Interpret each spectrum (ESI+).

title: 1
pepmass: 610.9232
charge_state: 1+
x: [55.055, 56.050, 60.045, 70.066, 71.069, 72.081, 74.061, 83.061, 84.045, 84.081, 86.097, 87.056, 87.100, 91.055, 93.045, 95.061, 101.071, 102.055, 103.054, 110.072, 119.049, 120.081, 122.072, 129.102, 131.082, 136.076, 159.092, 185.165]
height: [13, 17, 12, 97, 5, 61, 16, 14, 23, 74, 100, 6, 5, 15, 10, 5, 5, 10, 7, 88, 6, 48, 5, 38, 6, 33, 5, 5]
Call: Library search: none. No formula scored well. By mass alone: 131.082 C5H11N2O2+, 122.072 C6H8N3+, 120.081 C8H10N+, 110.072 C5H8N3+, 103.054 C8H7+, 102.055 C4H8NO2+, 101.071 C4H9N2O+, 95.061 C5H7N2+, 93.045 C5H5N2+, 91.055 C7H7+, 87.056 C3H7N2O+, 86.097 C5H12N+, 84.081 C5H10N+, 84.045 C4H6NO+, 83.061 C4H7N2+, 74.061 C3H8NO+, 72.081 C4H10N+, 70.066 C4H8N+, 60.045 C2H6NO+, 56.050 C3H6N+, 55.055 C4H7+. Possible markers: 120.081 (phenylalanine immonium), 110.072 (histidine immonium), 91.055 (benzyl or tropylium). tR 2.4 min.

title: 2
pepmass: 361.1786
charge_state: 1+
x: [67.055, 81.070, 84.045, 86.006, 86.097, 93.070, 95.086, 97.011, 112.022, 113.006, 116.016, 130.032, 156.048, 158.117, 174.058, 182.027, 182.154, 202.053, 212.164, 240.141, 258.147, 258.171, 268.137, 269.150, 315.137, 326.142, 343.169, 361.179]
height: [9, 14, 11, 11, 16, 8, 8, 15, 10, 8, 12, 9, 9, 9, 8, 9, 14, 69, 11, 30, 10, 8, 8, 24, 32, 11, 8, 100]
label: ["C5H7+", "C6H9+", "C4H6NO+", "C3H4NS+", "C5H12N+", "C7H9+", "C7H11+", "C5H5S+", "C5H6NS+", "C5H5OS+", "C4H6NOS+", "C5H8NOS+", "C7H10NOS+", "C8H16NO2+", "C7H12NO2S+", "C8H8NO2S+", "C11H20NO+", "C8H12NO3S+", null, null, null, "C13H24NO4+", "C14H22NO2S+ (loss of C2H7NO3)", "C13H21N2O4+ (loss of C3H8OS)", "C14H23N2O4S+ (loss of C2H6O)", "C16H24NO4S+ (loss of H2O + NH3)", "C16H27N2O4S+ (loss of H2O)", "precursor"]
Call: Best ion formula, uncertain: C16H29N2O5S+. Estimated probability 0.54. tR 2.5 min.

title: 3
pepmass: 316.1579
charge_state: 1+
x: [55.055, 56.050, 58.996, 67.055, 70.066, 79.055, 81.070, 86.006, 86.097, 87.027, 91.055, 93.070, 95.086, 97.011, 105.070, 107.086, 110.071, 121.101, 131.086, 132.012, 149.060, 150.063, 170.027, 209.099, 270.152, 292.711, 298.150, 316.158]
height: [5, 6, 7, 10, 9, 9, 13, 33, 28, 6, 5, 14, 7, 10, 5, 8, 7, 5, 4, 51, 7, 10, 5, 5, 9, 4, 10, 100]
label: ["C4H7+", "C3H6N+", "C2H3S+", "C5H7+", "C4H8N+", "C6H7+", "C6H9+", "C3H4NS+", "C5H12N+", "C4H7S+", "C7H7+", "C7H9+", "C7H11+", "C5H5S+", "C8H9+", "C8H11+", null, "C9H13+", "C10H11+", "C4H6NO2S+", "C9H9O2+", null, "C7H8NO2S+", null, "C14H24NO2S+ (loss of CH2O2)", null, null, "precursor"]
Call: C15H26NO4S+; most likely C15H25NO4S as [M+H]+. No structure assigned. Class: Carboxylic acids and derivatives. Estimated probability 0.72. tR 2.4 min.
Chance of each structure for C15H25NO4S [M+H]+: O=C(O)CCCCCCC=CCCC1NC(C(=O)O)CS1 (in silico) (13%); not listed (87%)

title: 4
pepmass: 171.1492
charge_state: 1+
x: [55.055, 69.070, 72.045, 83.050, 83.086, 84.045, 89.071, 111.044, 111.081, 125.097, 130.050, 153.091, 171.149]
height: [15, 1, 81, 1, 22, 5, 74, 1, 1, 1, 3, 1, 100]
label: ["C4H7+", null, "C3H6NO+ (loss of C6H13N)", null, "C6H11+ (loss of C3H8N2O)", "C4H6NO+ (loss of C5H13N)", "C3H9N2O+ (loss of C6H10)", null, null, null, null, null, "precursor"]
Call: C9H19N2O+; most likely C9H18N2O as [M+H]+. No structure assigned. Estimated probability 0.90. tR 2.5 min.
Chance of each structure for C9H18N2O [M+H]+: 3-Cyclohexyl-1,1-dimethylurea, CN(C)C(=O)NC1CCCCC1 (28%); not listed (72%)

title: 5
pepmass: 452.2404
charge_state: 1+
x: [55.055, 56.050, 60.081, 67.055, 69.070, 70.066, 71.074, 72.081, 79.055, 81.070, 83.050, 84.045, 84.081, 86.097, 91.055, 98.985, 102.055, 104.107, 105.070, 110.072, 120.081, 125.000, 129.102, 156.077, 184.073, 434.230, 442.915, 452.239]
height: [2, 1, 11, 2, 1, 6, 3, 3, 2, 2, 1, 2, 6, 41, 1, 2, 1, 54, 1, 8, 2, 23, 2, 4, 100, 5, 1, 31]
label: [null, null, "C3H10N+", null, null, "C4H8N+", null, null, null, null, null, null, "C5H10N+", "C5H12N+", null, null, null, "C5H14NO+", null, null, null, "C2H6O4P+", null, null, "C5H15NO4P+", "C20H37NO7P+ (loss of H2O)", null, "precursor"]
Call: C20H39NO8P+; most likely C20H38NO8P as [M+H]+. No structure assigned. Class: Glycerophospholipids. Estimated probability 0.84. tR 2.4 min.

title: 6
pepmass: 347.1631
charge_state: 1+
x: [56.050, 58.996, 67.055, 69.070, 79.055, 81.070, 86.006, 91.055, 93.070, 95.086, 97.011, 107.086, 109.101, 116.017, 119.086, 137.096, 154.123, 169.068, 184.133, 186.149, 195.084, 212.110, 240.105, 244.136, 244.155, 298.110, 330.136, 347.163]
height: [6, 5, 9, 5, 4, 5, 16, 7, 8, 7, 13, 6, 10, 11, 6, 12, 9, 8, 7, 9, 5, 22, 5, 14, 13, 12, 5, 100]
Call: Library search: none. No formula scored well. By mass alone: 119.086 C9H11+, 109.101 C8H13+, 107.086 C8H11+, 95.086 C7H11+, 93.070 C7H9+, 91.055 C7H7+, 81.070 C6H9+, 79.055 C6H7+, 69.070 C5H9+, 67.055 C5H7+, 56.050 C3H6N+. Possible markers: 91.055 (benzyl or tropylium). tR 2.5 min.

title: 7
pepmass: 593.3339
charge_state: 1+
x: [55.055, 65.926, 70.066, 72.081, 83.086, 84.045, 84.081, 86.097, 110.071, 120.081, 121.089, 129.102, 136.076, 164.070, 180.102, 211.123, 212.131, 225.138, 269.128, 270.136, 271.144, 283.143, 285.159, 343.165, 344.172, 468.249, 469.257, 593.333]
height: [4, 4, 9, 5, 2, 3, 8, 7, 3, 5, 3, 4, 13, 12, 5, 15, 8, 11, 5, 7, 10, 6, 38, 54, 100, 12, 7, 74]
label: [null, null, "C4H8N+", "C4H10N+", null, null, "C5H10N+", "C5H12N+", null, "C8H10N+", null, null, "C8H10NO+", "C9H10NO2+", "C10H14NO2+", "C14H15N2+", null, "C15H17N2+", "C16H17N2O2+", null, "C16H19N2O2+", null, "C17H21N2O2+", "C19H23N2O4+", "C19H24N2O4+•", "C26H34N3O5+", null, "precursor"]
Call: C33H45N4O6+; most likely C33H44N4O6 as [M+H]+. No structure assigned. Class: Tetrapyrroles and derivatives. Estimated probability 0.74. tR 2.4 min.
Chance of each structure for C33H44N4O6 [M+H]+: CCC1=C(C)C(CC2=NC(=Cc3[nH]c(CC4NC(=O)C(C)C4CC)c(C)c3CCC(=O)O)C(CCC(=O)O)=C2C)NC1=O (in silico) (17%); not listed (83%)

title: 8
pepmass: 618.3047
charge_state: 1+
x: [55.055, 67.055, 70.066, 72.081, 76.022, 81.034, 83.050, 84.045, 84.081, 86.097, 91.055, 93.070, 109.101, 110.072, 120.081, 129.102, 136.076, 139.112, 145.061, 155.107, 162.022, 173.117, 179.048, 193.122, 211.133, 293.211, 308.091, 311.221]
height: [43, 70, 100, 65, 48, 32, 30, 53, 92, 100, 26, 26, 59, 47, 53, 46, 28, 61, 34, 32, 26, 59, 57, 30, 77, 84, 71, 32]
label: ["C4H7+", "C5H7+", "C4H8N+", "C4H10N+", "C2H6NS+", "C5H5O+", "C5H7O+", "C4H6NO+", "C5H10N+", "C5H12N+", "C7H7+", "C7H9+", "C8H13+", "C5H8N3+", "C8H10N+", "C6H13N2O+", "C8H10NO+", "C9H15O+", "C5H9N2O3+", "C9H15O2+", "C5H8NO3S+", "C9H17O3+", "C5H11N2O3S+", "C12H17O2+", "C12H19O3+", null, "C10H18N3O6S+", "C16H29N3O3+•"]
Call: Best ion formula, uncertain: C28H48N3O10S+. Estimated probability 0.55. tR 2.5 min.
Chance of each structure for C28H47N3O10S [M+H]+: CCCCCC(O)C(C=CC(=O)CCCCCCCC(=O)O)SCC(NC(=O)CCC(N)C(=O)O)C(=O)NCC(=O)O (in silico) (11%); not listed (89%)

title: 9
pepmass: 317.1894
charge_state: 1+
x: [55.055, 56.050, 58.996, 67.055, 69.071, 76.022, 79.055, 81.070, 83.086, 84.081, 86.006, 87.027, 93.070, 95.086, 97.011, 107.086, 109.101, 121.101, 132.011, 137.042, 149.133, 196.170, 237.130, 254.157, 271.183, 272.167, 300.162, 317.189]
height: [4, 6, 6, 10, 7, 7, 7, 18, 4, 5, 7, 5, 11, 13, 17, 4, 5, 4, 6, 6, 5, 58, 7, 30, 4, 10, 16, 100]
label: ["C4H7+", "C3H6N+", "C2H3S+", "C5H7+", "C5H9+", "C2H6NS+", "C6H7+", "C6H9+", "C6H11+", "C5H10N+", "C3H4NS+", "C4H7S+", "C7H9+", "C7H11+", "C5H5S+", "C8H11+", "C8H13+", "C9H13+", "C4H6NO2S+", "C8H9S+", "C11H17+", "C12H22NO+", null, "C14H24NOS+ (loss of CH5NO2)", null, "C14H26NO2S+ (loss of CH3NO)", "C15H26NO3S+ (loss of NH3)", "precursor"]
Call: Best ion formula, uncertain: C15H29N2O3S+. Estimated probability 0.88. tR 2.4 min.

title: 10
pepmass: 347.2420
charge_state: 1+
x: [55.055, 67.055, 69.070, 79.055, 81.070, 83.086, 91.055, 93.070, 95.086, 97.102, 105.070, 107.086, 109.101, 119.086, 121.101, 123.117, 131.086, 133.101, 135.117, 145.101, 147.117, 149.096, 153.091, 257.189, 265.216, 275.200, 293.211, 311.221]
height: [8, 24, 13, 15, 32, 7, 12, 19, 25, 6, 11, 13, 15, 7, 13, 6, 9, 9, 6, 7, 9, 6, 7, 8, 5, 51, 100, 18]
label: ["C4H7+", "C5H7+", "C5H9+", "C6H7+", "C6H9+", "C6H11+", "C7H7+", "C7H9+", "C7H11+", "C7H13+", "C8H9+", "C8H11+", "C8H13+", "C9H11+", "C9H13+", "C9H15+", "C10H11+", "C10H13+", "C10H15+", "C11H13+", "C11H15+", "C10H13O+", "C9H13O2+", null, "C17H29O2+ (loss of CH6O4)", "C18H27O2+ (loss of H8O4)", "C18H29O3+ (loss of 3 H2O)", "C18H31O4+ (loss of 2 H2O)"]
Call: C18H35O6+; most likely C18H34O6 as [M+H]+. No structure assigned. Class: Fatty Acyls. Estimated probability 0.98. tR 2.6 min.
Chance of each structure for C18H34O6 [M+H]+: Phloionic acid, O=C(O)CCCCCCCC(O)C(O)CCCCCCCC(=O)O (30%); not listed (70%)

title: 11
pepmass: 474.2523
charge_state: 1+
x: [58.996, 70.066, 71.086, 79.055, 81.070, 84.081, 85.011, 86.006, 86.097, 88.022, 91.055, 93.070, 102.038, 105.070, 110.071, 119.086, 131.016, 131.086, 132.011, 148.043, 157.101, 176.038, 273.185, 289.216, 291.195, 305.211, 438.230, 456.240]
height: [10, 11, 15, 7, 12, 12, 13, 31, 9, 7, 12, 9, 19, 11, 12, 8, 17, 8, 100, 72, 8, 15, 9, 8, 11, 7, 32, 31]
label: ["C2H3S+", "C4H8N+", "C5H11+", "C6H7+", "C6H9+", "C5H10N+", "C4H5S+", "C3H4NS+", "C5H12N+", "C3H6NS+", "C7H7+", "C7H9+", "C4H8NS+", "C8H9+", null, "C9H11+", "C5H7O2S+", "C10H11+", "C4H6NO2S+", "C5H10NO2S+", "C12H13+", "C6H10NO3S+", "C18H25O2+", "C19H29O2+", "C18H27O3+", "C19H29O3+", null, null]
Call: C23H40NO7S+; most likely C23H39NO7S as [M+H]+. No structure assigned. Class: Carboxylic acids and derivatives. Estimated probability 0.86. tR 2.5 min.

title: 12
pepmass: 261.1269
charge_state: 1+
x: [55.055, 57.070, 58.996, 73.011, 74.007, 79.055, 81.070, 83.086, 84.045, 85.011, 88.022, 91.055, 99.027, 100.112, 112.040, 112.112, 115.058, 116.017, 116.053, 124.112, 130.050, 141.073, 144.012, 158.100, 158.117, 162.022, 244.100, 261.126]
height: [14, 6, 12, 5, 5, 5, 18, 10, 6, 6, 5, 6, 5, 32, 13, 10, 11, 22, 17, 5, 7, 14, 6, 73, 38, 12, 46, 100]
label: ["C4H7+", "C4H9+", "C2H3S+", "C3H5S+", "C2H4NS+", "C6H7+", "C6H9+", "C6H11+", "C4H6NO+", "C4H5S+", "C3H6NS+", "C7H7+", "C5H7S+", "C6H14N+", "C5H6NO2+", "C7H14N+", "C6H11S+", "C4H6NOS+", "C5H10NS+", "C8H14N+", "C5H8NO3+", "C8H13S+", "C5H6NO2S+", "C8H16NS+", "C8H16NO2+", "C5H8NO3S+ (loss of C6H13N)", "C11H18NO3S+ (loss of NH3)", "precursor"]
Call: [M+H]+ of C11H20N2O3S; a weak lead is 2-[(2-pentyl-1,3-thiazolidine-4-carbonyl)amino]acetic acid, CCCCCC1NC(C(=O)NCC(=O)O)CS1 or something close to it. Class: Carboxylic acids and derivatives. Estimated probability 0.65. tR 2.4 min.
Chance of each structure for C11H20N2O3S [M+H]+: 2-[(2-pentyl-1,3-thiazolidine-4-carbonyl)amino]acetic acid, CCCCCC1NC(C(=O)NCC(=O)O)CS1 (65%); not listed (35%)

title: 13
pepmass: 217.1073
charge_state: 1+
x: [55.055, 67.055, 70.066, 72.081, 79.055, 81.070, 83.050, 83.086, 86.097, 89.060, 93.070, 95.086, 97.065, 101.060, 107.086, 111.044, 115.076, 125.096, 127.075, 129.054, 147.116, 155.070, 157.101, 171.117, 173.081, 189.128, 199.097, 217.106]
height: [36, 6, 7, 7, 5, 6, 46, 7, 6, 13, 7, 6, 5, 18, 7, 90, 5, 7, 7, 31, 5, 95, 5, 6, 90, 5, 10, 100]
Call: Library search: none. Tentative formulas, best first: C10H17O5+ (score 0.84, explains 91%). Assuming C10H17O5+: main product ions: 199.097 C10H15O4+, 173.081 C8H13O4+, 155.070 C8H11O3+, 129.054 C6H9O3+, 127.075 C7H11O2+, 125.096 C8H13O+, 115.076 C6H11O2+, 111.044 C6H7O2+, 107.086 C8H11+, 101.060 C5H9O2+, 97.065 C6H9O+, 95.086 C7H11+, 93.070 C7H9+, 89.060 C4H9O2+, 83.086 C6H11+, 83.050 C5H7O+, 81.070 C6H9+, 79.055 C6H7+, 67.055 C5H7+, 55.055 C4H7+. Mass differences fit H2O to 199.097, C6H10O5 to 55.055. tR 2.4 min.

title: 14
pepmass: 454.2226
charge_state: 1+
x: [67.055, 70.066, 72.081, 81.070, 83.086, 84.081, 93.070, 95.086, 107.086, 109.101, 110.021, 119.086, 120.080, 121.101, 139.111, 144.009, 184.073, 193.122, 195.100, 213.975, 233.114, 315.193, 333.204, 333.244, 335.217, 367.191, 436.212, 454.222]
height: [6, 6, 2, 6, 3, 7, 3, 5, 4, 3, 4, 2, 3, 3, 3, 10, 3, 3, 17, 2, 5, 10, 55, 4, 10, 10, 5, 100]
label: ["C5H7+", "C4H8N+", "C4H10N+", "C6H9+", "C6H11+", "C5H10N+", "C7H9+", "C7H11+", "C8H11+", "C8H13+", "C3H5NNaO2+", "C9H11+", "C8H10N+", "C9H13+", "C9H15O+", null, null, null, "C9H16NaO3+", null, "C12H18NaO3+", "C18H28NaO3+", "C18H30NaO4+", null, null, null, null, "precursor"]
Call: Best ion formula, uncertain: C21H37NNaO6S+. Estimated probability 0.55. tR 2.6 min.

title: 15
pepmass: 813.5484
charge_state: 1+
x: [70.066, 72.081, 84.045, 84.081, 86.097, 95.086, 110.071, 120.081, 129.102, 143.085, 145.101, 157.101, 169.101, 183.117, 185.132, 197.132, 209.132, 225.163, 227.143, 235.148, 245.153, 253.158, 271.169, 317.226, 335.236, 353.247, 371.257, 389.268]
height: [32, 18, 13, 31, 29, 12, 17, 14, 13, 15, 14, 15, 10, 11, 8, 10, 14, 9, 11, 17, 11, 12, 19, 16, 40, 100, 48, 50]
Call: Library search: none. No formula scored well. By mass alone: 169.101 C13H13+, 157.101 C12H13+, 145.101 C11H13+, 143.085 C11H11+, 120.081 C8H10N+, 110.071 C5H8N3+, 95.086 C7H11+, 86.097 C5H12N+, 84.081 C5H10N+, 84.045 C4H6NO+, 72.081 C4H10N+, 70.066 C4H8N+. Possible markers: 110.071 (histidine immonium), 86.097 (leucine or isoleucine immonium), 84.081 (lysine or pipecolate immonium). tR 2.6 min.

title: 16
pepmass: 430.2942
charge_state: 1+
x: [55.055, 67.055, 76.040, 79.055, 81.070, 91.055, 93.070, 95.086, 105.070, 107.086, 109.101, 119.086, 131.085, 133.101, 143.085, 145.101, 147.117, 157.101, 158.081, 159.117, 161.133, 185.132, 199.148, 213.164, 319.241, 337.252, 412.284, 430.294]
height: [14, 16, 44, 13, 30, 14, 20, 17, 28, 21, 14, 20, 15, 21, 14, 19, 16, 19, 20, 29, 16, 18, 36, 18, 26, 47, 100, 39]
label: ["C4H7+", "C5H7+", "C2H6NO2+", "C6H7+", "C6H9+", "C7H7+", "C7H9+", "C7H11+", "C8H9+", "C8H11+", "C8H13+", "C9H11+", "C10H11+", "C10H13+", "C11H11+", "C11H13+", "C11H15+", "C12H13+", "C7H12NO3+ from *C(C)CCC(=O)NCC(=O)O", "C12H15+", "C12H17+", "C14H17+", "C15H19+", "C16H21+", "C24H31+", null, "C26H38NO3+ (loss of H2O)", "precursor"]
Call: Likely glycocholic acid, CC(CCC(=O)NCC(=O)O)C1CCC2C3C(O)CC4CC(O)CCC4(C)C3CC(O)C12C (C26H43NO6, [M+H-2H2O]+). Class: Steroids and steroid derivatives. Estimated probability 0.83. tR 2.5 min.
Chance of each structure for C26H43NO6 [M+H-2H2O]+: glycocholic acid, CC(CCC(=O)NCC(=O)O)C1CCC2C3C(O)CC4CC(O)CCC4(C)C3CC(O)C12C (83%); not listed (17%)

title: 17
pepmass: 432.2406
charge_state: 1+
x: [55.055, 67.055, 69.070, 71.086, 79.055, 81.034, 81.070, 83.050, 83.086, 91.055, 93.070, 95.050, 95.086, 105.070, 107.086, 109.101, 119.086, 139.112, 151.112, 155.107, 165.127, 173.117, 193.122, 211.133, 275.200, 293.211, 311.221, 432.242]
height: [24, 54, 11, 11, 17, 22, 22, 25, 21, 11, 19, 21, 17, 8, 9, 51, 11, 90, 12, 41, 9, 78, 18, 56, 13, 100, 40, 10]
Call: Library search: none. Tentative formulas, best first: C21H38NO6S+ (score 0.78, explains 97%). Top candidate: [M+H]+ of C21H37NO6S. Assuming C21H38NO6S+: peaks explained: 311.221 C18H31O4+, 293.211 C18H29O3+, 211.133 C12H19O3+, 193.122 C12H17O2+, 173.117 C9H17O3+, 165.127 C11H17O+, 155.107 C9H15O2+, 151.112 C10H15O+, 139.112 C9H15O+, 119.086 C9H11+, 109.101 C8H13+, 107.086 C8H11+, 105.070 C8H9+, 95.086 C7H11+, 95.050 C6H7O+, 93.070 C7H9+, 91.055 C7H7+, 83.086 C6H11+, 83.050 C5H7O+, 81.070 C6H9+, 81.034 C5H5O+, 79.055 C6H7+, 71.086 C5H11+, 69.070 C5H9+, 67.055 C5H7+, 55.055 C4H7+. tR 2.5 min.

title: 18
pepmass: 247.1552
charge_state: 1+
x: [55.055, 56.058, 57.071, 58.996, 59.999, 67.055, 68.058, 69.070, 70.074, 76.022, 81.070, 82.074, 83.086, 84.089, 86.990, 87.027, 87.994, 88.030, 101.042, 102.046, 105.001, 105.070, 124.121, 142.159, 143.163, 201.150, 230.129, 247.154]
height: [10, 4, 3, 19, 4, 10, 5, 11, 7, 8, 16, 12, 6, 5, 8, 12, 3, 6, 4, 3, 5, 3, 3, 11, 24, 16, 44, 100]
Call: C12H24NO2S+; most likely C12H23NO2S as [M+H]+. No structure assigned. The selected precursor is its M+1 isotope peak. Estimated probability 0.75. tR 2.6 min.

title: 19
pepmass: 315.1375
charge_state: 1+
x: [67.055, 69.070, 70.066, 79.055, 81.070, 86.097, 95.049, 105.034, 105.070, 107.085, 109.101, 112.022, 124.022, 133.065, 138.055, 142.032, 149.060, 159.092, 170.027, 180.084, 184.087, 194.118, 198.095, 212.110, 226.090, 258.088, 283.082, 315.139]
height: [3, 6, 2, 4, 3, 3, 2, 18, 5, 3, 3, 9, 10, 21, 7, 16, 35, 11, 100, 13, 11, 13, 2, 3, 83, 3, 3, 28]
label: [null, "C5H9+", null, null, null, null, null, "C7H5O+", "C8H9+", null, null, "C5H6NS+", "C6H6NS+", "C9H9O+", "C7H8NO2+", "C6H8NOS+", "C9H9O2+", "C10H11N2+", "C7H8NO2S+", "C10H14NS+", null, "C11H16NO2+", null, null, "C11H16NO2S+ (loss of C3H7NO2)", null, null, "precursor"]
Call: Best ion formula, uncertain: C14H23N2O4S+. This ion alone may not settle the call. Estimated probability 0.57. tR 2.4 min.

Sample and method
Organism or sample type: Golden Syrian hamster
MS platform: Q Exactive Plus
Study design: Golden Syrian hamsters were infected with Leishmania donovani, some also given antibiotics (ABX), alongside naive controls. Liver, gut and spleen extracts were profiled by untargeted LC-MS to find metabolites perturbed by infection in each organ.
Material: gut
Method: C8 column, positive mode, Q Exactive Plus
Health: uninfected
Treatment: no antibiotics
Project: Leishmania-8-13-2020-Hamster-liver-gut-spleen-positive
